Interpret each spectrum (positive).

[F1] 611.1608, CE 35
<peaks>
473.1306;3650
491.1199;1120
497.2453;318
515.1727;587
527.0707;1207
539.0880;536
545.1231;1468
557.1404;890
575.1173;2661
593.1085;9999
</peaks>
The ion is C27H31O16+. A better scan would help confirm this. Some main peaks are unassigned, so the spectrum may be mixed. Retention 2146 s.

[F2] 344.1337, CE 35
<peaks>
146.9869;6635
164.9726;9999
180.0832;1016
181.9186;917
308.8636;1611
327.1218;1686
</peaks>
Formula candidates: C16H21ClF2N3O+ 0.50. The first would be C16H20ClF2N3O as [M+H]+. Retention 2207 s.

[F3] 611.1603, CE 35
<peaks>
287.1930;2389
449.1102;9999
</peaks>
Tentative composition C27H31O16+. A better scan would help confirm this. Retention 2207 s.

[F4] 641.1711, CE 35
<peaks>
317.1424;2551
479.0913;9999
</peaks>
Tentative composition C28H33O17+. A better scan would help confirm this. Some main peaks are unassigned, so the spectrum may be mixed. Retention 2208 s.

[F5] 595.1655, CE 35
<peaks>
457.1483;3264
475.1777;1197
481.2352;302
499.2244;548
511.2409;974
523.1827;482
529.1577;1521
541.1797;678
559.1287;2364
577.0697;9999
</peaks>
Tentative composition C27H31O15+. Some main peaks are unassigned, so the spectrum may be mixed. Retention 2245 s.

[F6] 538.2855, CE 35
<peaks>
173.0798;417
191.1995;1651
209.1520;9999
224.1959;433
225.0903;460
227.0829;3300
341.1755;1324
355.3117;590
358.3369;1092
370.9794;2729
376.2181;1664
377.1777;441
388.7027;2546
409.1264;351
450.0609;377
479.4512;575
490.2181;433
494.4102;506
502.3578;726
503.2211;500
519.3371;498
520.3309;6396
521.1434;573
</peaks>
Tentative composition C24H44NO12+. Some main peaks are unassigned, so the spectrum may be mixed. Retention 2283 s.

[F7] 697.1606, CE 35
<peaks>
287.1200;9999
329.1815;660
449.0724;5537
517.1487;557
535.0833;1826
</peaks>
Formula candidates: C22H39N2O19P2+ 0.21. Retention 2291 s.

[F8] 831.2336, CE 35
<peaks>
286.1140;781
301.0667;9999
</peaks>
Tentative composition C39H43O20+. A better scan would help confirm this. Retention 2291 s.

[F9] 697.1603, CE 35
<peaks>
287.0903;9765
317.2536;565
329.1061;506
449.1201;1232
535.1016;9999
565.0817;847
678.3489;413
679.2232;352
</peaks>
Formula candidates: C24H34N4O18P+ 0.08. Retention 2365 s.

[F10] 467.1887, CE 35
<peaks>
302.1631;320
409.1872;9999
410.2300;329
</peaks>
Formula candidates: C21H32NaO10+ 0.28. Retention 2403 s.

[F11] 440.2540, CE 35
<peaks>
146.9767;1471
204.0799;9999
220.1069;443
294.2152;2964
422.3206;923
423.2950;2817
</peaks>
Tentative composition C25H34N3O4+. A better scan would help confirm this. Estimated probability 0.70. Retention 2484 s.
Peak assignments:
  204.0799 C15H10N+

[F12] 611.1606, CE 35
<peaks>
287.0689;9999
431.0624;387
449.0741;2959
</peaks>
The ion is C27H31O16+. A better scan would help confirm this. Retention 2524 s.

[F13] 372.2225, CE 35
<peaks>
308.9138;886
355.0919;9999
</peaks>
Reads as siloxane background ion. A better scan would help confirm this. Estimated probability 0.93. Retention 2539 s.

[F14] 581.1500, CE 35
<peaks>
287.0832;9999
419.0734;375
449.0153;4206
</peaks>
The ion is C26H29O15+. A better scan would help confirm this. Retention 2596 s.

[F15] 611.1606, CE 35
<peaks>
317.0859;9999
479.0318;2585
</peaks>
The ion is C27H31O16+. A better scan would help confirm this. Estimated probability 0.94. Retention 2601 s.
Peak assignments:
  317.0859 C13H17O9+

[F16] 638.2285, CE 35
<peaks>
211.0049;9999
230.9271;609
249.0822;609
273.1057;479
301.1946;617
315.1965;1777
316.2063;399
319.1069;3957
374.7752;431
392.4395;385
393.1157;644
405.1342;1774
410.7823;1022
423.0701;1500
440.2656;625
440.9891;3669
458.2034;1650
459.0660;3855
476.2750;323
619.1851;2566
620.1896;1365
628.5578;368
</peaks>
Tentative composition C26H40NO17+. A better scan would help confirm this. Some main peaks are unassigned, so the spectrum may be mixed. Retention 2648 s.

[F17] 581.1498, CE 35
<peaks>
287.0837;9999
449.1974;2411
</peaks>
The ion is C26H29O15+. A better scan would help confirm this. Retention 2662 s.

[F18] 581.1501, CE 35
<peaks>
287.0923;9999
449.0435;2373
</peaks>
Tentative composition C26H29O15+. A better scan would help confirm this. Estimated probability 0.81. Retention 2666 s.
Peak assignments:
  287.0923 C16H15O5+

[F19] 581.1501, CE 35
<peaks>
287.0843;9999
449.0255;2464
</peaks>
The ion is C26H29O15+. A better scan would help confirm this. Estimated probability 0.90. Retention 2671 s.
Structure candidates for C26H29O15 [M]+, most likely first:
  Cyanidine-3-O-sambubioside, OCC1OC(Oc2cc3c(O)cc(O)cc3[o+]c2-c2ccc(O)c(O)c2)C(OC2OCC(O)C(O)C2O)C(O)C1O: 0.29
  OCC1OC(OC2C(CO)OC(Oc3cc4c(O)cc(O)cc4[o+]c3-c3ccc(O)c(O)c3)C(O)C2O)C(O)C1O: 0.05
  OCC1OC(Oc2cc3c(O)cc(O)cc3[o+]c2-c2ccc(O)c(O)c2)C(O)C(O)C1OC1OCC(O)C(O)C1O: 0.03
  OCC1OC(Oc2cc3c(OC4OC(CO)C(O)C(O)C4O)cc(O)cc3[o+]c2-c2ccc(O)c(O)c2)C(O)C1O: 0.03
  none of these: 0.60

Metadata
Listed for the study as a whole: Petroselinum crispum, blank sample
Mass spectrometer: LTQ-FT (Thermo Fisher Scientific)
This injection: organism: Petroselinum crispum; treatment: greenhouse grown; tissue: shoot; cultivar: Paramount
Dataset: LC-MS analysis of parsley
Repository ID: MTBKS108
